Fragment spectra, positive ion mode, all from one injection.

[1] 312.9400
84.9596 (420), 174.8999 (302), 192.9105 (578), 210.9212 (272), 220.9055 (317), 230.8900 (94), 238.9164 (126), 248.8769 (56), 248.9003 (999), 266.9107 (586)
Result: Likely inorganic or metal-containing ion. Retention 12.0 min.

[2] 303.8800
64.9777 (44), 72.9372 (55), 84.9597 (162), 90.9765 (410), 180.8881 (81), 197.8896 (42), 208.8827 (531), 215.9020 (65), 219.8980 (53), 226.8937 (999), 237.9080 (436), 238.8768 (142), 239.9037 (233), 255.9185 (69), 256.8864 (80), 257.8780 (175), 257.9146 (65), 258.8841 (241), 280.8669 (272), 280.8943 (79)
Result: Likely inorganic or metal-containing ion. Retention 12.0 min.

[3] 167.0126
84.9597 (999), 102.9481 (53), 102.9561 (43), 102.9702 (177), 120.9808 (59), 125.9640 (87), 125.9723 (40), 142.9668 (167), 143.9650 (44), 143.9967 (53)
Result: Likely inorganic or metal-containing ion. Retention 11.9 min.

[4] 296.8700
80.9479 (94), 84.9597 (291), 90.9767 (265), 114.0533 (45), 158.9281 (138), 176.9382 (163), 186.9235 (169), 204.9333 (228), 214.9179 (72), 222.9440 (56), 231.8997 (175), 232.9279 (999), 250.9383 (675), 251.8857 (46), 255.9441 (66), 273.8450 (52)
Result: Likely inorganic or metal-containing ion. Retention 11.9 min.

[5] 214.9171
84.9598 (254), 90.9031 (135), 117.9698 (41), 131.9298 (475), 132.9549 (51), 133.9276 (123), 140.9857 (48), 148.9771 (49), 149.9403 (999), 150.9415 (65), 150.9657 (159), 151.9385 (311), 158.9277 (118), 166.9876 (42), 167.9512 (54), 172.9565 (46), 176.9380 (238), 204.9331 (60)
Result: Likely inorganic or metal-containing ion. Retention 12.0 min.

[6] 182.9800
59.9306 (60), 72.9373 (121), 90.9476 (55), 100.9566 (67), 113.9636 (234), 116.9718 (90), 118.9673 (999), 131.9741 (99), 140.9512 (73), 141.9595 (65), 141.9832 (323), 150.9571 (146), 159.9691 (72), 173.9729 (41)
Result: Likely inorganic or metal-containing ion. Retention 11.9 min.

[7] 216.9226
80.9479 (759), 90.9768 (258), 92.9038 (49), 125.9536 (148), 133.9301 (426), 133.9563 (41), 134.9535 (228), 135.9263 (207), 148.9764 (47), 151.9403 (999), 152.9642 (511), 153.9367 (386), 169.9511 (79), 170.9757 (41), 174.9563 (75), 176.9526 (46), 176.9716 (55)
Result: Likely inorganic or metal-containing ion. Retention 11.9 min.

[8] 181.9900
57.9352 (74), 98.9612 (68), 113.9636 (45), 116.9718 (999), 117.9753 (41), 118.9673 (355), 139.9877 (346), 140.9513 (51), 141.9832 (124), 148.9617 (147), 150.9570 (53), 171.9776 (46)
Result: Likely inorganic or metal-containing ion. Retention 11.9 min.

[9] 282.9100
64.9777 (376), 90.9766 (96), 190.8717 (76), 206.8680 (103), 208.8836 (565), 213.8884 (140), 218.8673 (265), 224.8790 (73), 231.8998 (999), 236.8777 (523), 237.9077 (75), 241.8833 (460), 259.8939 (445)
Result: Likely inorganic or metal-containing ion. Retention 11.9 min.

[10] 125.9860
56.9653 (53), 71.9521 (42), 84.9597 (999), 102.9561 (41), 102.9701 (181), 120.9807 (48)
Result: Likely calcium adduct ion: CaC3H4NO2+. Retention 11.9 min.

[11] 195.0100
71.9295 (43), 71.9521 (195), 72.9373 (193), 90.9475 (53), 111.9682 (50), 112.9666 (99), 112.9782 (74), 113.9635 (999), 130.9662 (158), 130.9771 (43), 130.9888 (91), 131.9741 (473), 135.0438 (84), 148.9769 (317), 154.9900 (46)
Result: Likely inorganic or metal-containing ion. Retention 12.0 min.

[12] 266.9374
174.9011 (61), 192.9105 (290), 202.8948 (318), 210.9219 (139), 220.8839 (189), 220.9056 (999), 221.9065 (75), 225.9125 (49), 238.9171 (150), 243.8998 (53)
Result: Likely inorganic or metal-containing ion. Retention 12.0 min.

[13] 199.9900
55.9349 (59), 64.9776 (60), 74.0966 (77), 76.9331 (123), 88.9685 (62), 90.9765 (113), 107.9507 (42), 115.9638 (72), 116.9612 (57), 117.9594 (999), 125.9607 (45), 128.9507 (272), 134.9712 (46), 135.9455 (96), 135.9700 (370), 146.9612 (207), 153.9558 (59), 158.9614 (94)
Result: Likely inorganic or metal-containing ion. Retention 11.9 min.

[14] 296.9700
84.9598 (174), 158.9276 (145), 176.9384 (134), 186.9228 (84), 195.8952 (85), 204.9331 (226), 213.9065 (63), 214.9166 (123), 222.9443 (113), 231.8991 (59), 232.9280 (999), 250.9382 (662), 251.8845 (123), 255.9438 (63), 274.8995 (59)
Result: Likely inorganic or metal-containing ion. Retention 12.0 min.

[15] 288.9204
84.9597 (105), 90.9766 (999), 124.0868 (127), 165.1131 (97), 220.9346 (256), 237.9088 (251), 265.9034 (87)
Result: Likely inorganic or metal-containing ion. Retention 12.0 min.

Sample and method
Instrument: Q Exactive
Preparation in this study: Fecal extracts analysed by reversed-phase C18 LC-MS/MS on a Q Exactive in positive mode.
Study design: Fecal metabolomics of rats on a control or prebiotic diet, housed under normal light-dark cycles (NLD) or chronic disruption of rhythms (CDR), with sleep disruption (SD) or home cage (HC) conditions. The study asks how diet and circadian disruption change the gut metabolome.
Run type: medium control
Data set: ONR Primary - Rat - fecal
